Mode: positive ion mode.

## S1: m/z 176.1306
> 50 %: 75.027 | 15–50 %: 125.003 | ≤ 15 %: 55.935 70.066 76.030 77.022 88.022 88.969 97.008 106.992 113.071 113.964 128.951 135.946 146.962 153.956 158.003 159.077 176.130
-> Tentative composition C8H19N2S+. The selected precursor is its M+1 isotope peak. Eluted at 71 s.

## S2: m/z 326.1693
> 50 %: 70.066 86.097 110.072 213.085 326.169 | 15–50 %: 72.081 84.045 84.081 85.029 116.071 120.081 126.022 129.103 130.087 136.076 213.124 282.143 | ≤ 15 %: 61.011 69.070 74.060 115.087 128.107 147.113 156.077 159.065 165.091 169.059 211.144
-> Likely formula C13H25N3O5 ([M+Na]+, ion C13H25N3NaO5+). Eluted at 70 s.
Annotated peaks: 69.070 C5H9+; 70.066 C4H8N+; 72.081 C4H10N+; 74.060 C3H8NO+; 84.045 C4H6NO+; 84.081 C5H10N+; 85.029 C4H5O2+; 86.097 C5H12N+; 110.072 C5H8N3+; 115.087 C5H11N2O+; 116.071 C5H10NO2+; 120.081 C8H10N+; 128.107 C7H14NO+; 129.103 C6H13N2O+; 130.087 C6H12NO2+; 136.076 C8H10NO+; 147.113 C6H15N2O2+; 156.077 C6H10N3O2+; 159.065 C7H11O4+; 165.091 C10H13O2+; 169.059 C5H10N2NaO3+; 211.144 C11H19N2O2+; 213.085 C7H14N2NaO4+; 213.124 C10H17N2O3+; 282.143 C11H21N3NaO4+ loss of C2H4O; 326.169 precursor

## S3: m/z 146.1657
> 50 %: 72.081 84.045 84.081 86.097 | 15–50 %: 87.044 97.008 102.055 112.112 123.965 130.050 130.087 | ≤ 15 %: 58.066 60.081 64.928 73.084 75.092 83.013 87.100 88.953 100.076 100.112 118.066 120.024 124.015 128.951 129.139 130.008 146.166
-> [M+H]+ of C7H19N3, probably spermidine, NCCCCNCCCN. Much of the strong signal is not assigned to this ion. Eluted at 77 s.

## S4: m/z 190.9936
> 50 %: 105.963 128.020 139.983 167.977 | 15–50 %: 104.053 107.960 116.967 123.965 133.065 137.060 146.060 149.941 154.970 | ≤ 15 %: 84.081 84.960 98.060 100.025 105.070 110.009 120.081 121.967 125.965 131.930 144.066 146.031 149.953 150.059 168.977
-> Likely inorganic or metal-containing ion. Eluted at 72 s.

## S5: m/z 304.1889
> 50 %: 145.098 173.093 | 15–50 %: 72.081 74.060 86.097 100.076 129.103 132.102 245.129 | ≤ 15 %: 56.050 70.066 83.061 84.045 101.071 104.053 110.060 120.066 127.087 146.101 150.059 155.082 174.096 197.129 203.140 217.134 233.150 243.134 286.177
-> Low-mass fragments fit 173.093 C7H13N2O3+, 145.098 C6H13N2O2+, 132.102 C6H14NO2+, 129.103 C6H13N2O+, 127.087 C6H11N2O+, 120.066 C4H10NO3+, 110.060 C6H8NO+, 101.071 C4H9N2O+, 100.076 C5H10NO+, 86.097 C5H12N+, 84.045 C4H6NO+, 83.061 C4H7N2+, 74.060 C3H8NO+, 72.081 C4H10N+, 56.050 C3H6N+. Often a marker: 86.097 (leucine or isoleucine immonium); isomers are possible. Eluted at 64 s.

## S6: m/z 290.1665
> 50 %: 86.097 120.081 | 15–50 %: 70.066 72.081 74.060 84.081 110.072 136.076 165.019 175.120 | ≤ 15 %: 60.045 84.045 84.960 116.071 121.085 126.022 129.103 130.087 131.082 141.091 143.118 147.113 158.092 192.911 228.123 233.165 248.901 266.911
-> Low-mass fragments fit 147.113 C6H15N2O2+, 143.118 C7H15N2O+, 131.082 C5H11N2O2+, 129.103 C6H13N2O+, 120.081 C8H10N+, 110.072 C5H8N3+, 86.097 C5H12N+, 84.081 C5H10N+, 84.045 C4H6NO+, 74.060 C3H8NO+, 72.081 C4H10N+, 70.066 C4H8N+, 60.045 C2H6NO+. Often a marker: 120.081 (phenylalanine immonium), 110.072 (histidine immonium), 86.097 (leucine or isoleucine immonium); isomers are possible. Eluted at 78 s.

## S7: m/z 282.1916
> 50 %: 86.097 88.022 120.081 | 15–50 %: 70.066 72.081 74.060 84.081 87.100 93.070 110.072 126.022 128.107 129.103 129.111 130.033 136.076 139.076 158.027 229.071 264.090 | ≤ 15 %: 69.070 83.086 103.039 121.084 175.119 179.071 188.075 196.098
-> Tentative composition C12H28NO6+. This spectrum alone may not be enough to confirm it. Eluted at 68 s.
Annotated peaks: 69.070 C5H9+; 83.086 C6H11+; 93.070 C7H9+; 103.039 C4H7O3+; 139.076 C8H11O2+

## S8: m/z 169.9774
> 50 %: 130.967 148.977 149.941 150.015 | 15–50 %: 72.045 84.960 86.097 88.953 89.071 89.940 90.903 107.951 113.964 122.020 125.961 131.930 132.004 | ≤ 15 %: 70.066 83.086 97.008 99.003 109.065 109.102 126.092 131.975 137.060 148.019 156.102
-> Likely inorganic or metal-containing ion. A better scan would help confirm this. Eluted at 75 s.

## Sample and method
Source: Mus musculus
Acquired on: Q-Exactive
Material: feces
Title: assorted dataset
Accession: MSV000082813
